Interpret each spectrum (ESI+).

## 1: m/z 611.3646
strong (>30%): 499.2404 [C32H36O3P+ (C8H16 lost)]
medium (5-30%): 443.1779 [C28H28O3P+ (C12H24 lost)] 555.3035 [C36H44O3P+ (C4H8 lost)]
Result: Ion formula probably C40H52O3P+. Likely class: Benzene and substituted derivatives. Confidence 0.66. Retention time: 16.9 min.
Candidates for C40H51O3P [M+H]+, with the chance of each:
  CC(C)(C)c1ccc(OP(Oc2ccc(-c3ccccc3)cc2)Oc2ccc(C(C)(C)C)cc2C(C)(C)C)c(C(C)(C)C)c1 (in silico), p=0.10
  other, p=0.90

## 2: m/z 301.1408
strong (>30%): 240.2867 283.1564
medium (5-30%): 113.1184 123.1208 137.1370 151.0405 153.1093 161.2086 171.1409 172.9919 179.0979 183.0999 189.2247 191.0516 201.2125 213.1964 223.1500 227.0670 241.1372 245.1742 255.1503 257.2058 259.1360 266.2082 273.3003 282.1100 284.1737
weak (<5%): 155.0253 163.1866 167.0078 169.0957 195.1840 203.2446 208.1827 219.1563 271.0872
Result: Ion formula probably C16H22NaO4+. This ion alone may not settle the call. Some main peaks are unassigned, so the spectrum may be mixed. Retention time: 17.1 min.

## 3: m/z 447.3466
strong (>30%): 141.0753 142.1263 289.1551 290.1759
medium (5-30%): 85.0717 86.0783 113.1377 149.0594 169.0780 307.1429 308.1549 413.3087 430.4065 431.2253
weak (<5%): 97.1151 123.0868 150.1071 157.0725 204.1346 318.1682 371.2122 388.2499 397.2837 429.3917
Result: Ion formula probably C28H47O4+. Some main peaks are unassigned, so the spectrum may be mixed. Retention time: 17.1 min.

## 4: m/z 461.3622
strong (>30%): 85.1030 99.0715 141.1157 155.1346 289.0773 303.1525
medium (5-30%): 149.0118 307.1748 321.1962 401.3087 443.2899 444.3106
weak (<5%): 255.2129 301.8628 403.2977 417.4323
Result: Ion formula probably C29H49O4+. This scan alone may not settle the call. Some main peaks are unassigned, so the spectrum may be mixed. Retention time: 17.1 min.

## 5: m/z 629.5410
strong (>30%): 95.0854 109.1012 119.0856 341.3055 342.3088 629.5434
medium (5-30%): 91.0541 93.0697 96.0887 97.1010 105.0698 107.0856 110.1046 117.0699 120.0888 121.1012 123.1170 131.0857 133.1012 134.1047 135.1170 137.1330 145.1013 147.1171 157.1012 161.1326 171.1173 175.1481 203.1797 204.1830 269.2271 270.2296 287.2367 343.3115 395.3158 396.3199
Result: Low-mass fragments fit 171.1173 C13H15+, 161.1326 C12H17+, 157.1012 C12H13+, 147.1171 C11H15+, 145.1013 C11H13+, 137.1330 C10H17+, 135.1170 C10H15+, 133.1012 C10H13+, 131.0857 C10H11+, 123.1170 C9H15+, 121.1012 C9H13+, 119.0856 C9H11+, 117.0699 C9H9+, 109.1012 C8H13+, 107.0856 C8H11+, 105.0698 C8H9+, 97.1010 C7H13+, 95.0854 C7H11+, 93.0697 C7H9+, 91.0541 C7H7+. Commonly read as 91.0541 (benzyl or tropylium), though other structures fit. No confident formula. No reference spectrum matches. Retention time: 17.3 min.

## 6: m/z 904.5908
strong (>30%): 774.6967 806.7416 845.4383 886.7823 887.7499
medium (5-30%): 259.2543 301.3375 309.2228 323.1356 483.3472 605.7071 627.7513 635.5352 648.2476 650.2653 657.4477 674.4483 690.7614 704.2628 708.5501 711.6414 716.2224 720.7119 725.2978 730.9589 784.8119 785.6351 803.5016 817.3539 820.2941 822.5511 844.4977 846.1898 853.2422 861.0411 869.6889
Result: Ion formula probably C47H87NO13P+. This scan alone may not settle the call. Some main peaks are unassigned, so the spectrum may be mixed. Retention time: 17.4 min.

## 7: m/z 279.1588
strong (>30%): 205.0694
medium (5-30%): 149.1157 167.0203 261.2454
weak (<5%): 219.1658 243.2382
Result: The ion is C16H23O4+. This scan alone may not settle the call. Some main peaks are unassigned, so the spectrum may be mixed. Retention time: 17.5 min.

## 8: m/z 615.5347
strong (>30%): 95.0854 [C7H11+] 327.2899 [C20H39O3+] 341.3056 [C21H41O3+] 615.5355 [C40H71O4+ (precursor)]
medium (5-30%): 91.0541 [C7H7+] 93.0698 [C7H9+] 97.0647 [C6H9O+] 97.1011 [C7H13+] 105.0699 [C8H9+] 107.0855 [C8H11+] 109.1012 [C8H13+] 111.1169 [C8H15+] 119.0857 [C9H11+] 121.1013 [C9H13+] 123.1170 [C9H15+] 131.0857 [C10H11+] 135.1171 [C10H15+] 137.1328 [C10H17+] 145.1015 [C11H13+] 149.1328 [C11H17+] 159.1171 [C12H15+] 173.1327 [C13H17+] 191.1798 [C14H23+] 205.1956 [C15H25+] 257.2267 [C19H29+] 267.2686 [C18H35O+] 395.3163 [C24H43O4+]
weak (<5%): 117.0699 123.0805 133.1014 [C10H13+] 147.1176 161.1324 253.2528 271.2431 339.2890 381.3011
Result: Ion formula probably C40H71O4+. Likely class: Glycerolipids. Confidence 0.87. Retention time: 17.7 min.

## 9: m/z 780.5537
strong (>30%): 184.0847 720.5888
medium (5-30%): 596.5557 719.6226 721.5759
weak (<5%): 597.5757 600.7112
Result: Ion formula probably C44H79NO8P+. This scan alone may not settle the call. Retention time: 17.8 min.

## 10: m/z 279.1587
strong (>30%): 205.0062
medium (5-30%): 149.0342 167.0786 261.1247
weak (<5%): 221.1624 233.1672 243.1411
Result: The ion is C16H23O4+. This scan alone may not settle the call. Some main peaks are unassigned, so the spectrum may be mixed. Retention time: 18.0 min.

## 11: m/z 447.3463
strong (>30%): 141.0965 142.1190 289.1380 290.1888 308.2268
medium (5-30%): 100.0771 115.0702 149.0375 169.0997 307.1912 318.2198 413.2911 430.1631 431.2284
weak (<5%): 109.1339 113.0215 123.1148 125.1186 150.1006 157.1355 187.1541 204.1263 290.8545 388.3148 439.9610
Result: Ion formula probably C28H47O4+. Some main peaks are unassigned, so the spectrum may be mixed. Retention time: 18.0 min.

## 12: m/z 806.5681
strong (>30%): 184.0437 746.5677
medium (5-30%): 622.5583 [C42H72NO2+ (C4H9O6P lost)] 626.6534 719.5200 745.6957 747.5474
weak (<5%): 623.5486 788.6028
Result: Ion formula probably C46H81NO8P+. Confidence 0.73. Retention time: 18.1 min.

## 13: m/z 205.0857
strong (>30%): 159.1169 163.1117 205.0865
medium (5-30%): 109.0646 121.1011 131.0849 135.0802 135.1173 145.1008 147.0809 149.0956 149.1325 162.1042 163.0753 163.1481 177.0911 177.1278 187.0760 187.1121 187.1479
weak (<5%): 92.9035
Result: Ion formula probably C12H13O3+. This spectrum alone may not be enough to confirm it. Retention time: 18.1 min.

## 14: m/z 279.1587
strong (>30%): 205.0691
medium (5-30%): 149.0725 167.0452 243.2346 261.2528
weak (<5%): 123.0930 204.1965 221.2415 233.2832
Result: The ion is C16H23O4+. This scan alone may not settle the call. Some main peaks are unassigned, so the spectrum may be mixed. Retention time: 18.3 min.

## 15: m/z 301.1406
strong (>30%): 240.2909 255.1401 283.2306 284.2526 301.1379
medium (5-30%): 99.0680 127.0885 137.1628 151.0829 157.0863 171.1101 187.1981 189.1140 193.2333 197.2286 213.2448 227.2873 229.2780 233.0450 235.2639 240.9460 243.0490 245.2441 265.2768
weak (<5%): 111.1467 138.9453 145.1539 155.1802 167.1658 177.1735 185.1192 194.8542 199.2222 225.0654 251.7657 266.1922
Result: Ion formula probably C16H22NaO4+. This ion alone may not settle the call. Some main peaks are unassigned, so the spectrum may be mixed. Retention time: 18.4 min.

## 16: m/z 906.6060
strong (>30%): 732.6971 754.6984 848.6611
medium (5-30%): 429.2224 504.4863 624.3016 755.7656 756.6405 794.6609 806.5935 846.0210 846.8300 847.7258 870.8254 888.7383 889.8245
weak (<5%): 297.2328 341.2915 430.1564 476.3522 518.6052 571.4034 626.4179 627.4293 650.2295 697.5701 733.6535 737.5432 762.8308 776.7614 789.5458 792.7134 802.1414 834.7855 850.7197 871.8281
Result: Ion formula probably C47H89NO13P+. Some main peaks are unassigned, so the spectrum may be mixed. Retention time: 18.8 min.

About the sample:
Source: Homo sapiens
MS platform: LTQ Orbitrap Velos
Extract: chloroform/methanol lipid phase (MPLEx)
Method: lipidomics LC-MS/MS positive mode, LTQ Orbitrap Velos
Material: hepatocarcinoma cell line cells
Time: 8 h
Treatment: mock infection (no virus)
Data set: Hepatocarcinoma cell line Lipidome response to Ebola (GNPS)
